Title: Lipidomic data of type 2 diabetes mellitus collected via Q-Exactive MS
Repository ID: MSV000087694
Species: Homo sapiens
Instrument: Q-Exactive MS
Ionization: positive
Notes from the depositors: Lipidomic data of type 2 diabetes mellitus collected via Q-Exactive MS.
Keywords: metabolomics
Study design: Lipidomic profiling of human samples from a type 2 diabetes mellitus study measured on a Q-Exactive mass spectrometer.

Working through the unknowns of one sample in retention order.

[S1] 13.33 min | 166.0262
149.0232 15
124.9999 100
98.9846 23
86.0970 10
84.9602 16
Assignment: Best ion formula, uncertain: C4H9NO4P+.
Peaks:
124.9999 C2H6O4P+ (loss of C2H3N)
98.9846 H4O4P+ (loss of C4H5N)

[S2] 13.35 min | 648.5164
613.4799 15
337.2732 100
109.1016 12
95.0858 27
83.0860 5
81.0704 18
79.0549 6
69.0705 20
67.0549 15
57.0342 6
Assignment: The ion is C39H70NO6+.

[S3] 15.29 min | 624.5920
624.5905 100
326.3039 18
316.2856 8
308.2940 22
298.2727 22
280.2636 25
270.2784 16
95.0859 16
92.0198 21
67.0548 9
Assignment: Fragments with one fitting formula: 95.0859 C7H11+, 67.0548 C5H7+.

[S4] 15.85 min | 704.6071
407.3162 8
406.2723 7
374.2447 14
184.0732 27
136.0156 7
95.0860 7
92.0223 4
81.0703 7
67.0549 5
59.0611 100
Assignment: Fragments with one fitting formula: 95.0860 C7H11+, 81.0703 C6H9+, 67.0549 C5H7+.

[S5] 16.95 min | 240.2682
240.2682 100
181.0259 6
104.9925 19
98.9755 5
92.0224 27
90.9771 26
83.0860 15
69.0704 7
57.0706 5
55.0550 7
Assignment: The ion is C16H34N+. This scan alone may not settle the call.

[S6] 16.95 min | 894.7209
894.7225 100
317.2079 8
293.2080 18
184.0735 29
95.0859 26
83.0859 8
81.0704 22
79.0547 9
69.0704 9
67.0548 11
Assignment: Fragments with one fitting formula: 95.0859 C7H11+, 83.0859 C6H11+, 81.0704 C6H9+, 79.0547 C6H7+, 69.0704 C5H9+, 67.0548 C5H7+.

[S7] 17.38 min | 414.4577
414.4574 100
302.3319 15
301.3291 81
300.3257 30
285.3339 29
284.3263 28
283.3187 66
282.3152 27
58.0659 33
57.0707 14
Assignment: Best ion formula, uncertain: C27H58NO+. What was isolated is the M+2 isotope of that ion.

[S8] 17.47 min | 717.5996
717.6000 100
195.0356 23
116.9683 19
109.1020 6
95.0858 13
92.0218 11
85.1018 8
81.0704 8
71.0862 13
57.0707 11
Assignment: The ion is C43H82NaO6+. Class: Glycerolipids. Another ion of the same compound would help confirm this.
Peaks:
717.6000 precursor
109.1020 C8H13+
95.0858 C7H11+
85.1018 C6H13+
81.0704 C6H9+
71.0862 C5H11+
57.0707 C4H9+

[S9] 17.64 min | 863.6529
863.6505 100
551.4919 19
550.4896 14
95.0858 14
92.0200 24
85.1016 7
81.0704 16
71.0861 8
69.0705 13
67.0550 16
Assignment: Best ion formula, uncertain: C53H92KO6+. Another ion of the same compound would help confirm this.
Peaks:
863.6505 precursor
550.4896 C37H67K+•
95.0858 C7H11+
85.1016 C6H13+
81.0704 C6H9+
71.0861 C5H11+
69.0705 C5H9+
67.0550 C5H7+

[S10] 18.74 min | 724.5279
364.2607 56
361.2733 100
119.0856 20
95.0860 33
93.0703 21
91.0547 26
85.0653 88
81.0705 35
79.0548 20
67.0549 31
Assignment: Fragments with one fitting formula: 119.0856 C9H11+, 95.0860 C7H11+, 93.0703 C7H9+, 91.0547 C7H7+, 85.0653 C5H9O+, 81.0705 C6H9+, 79.0548 C6H7+, 67.0549 C5H7+.

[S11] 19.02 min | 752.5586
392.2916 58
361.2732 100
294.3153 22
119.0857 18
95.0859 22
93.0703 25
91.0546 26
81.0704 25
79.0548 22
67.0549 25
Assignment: The ion is C43H79NO7P+. Class: Glycerophospholipids.
Peaks:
119.0857 C9H11+
95.0859 C7H11+
93.0703 C7H9+
91.0546 C7H7+
81.0704 C6H9+
79.0548 C6H7+
67.0549 C5H7+

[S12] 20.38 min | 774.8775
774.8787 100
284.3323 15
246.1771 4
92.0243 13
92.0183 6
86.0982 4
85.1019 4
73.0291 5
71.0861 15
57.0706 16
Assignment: Best ion formula, uncertain: C54H112N+.
